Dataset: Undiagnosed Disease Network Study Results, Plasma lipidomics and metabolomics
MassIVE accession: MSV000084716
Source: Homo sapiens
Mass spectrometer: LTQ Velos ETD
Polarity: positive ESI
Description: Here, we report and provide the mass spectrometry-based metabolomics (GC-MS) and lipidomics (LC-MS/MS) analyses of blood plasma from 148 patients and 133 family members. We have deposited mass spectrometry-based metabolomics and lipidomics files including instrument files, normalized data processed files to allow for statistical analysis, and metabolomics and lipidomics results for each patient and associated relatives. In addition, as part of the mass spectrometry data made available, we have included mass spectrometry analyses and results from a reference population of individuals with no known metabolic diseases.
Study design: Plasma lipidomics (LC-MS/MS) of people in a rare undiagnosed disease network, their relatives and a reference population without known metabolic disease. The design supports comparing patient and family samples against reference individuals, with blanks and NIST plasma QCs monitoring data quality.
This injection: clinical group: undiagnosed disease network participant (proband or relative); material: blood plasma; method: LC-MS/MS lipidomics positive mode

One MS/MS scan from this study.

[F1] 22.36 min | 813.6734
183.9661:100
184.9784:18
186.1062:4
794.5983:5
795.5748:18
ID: Tentative composition C47H92N2O6P+. The selected precursor is its M+2 isotope peak.
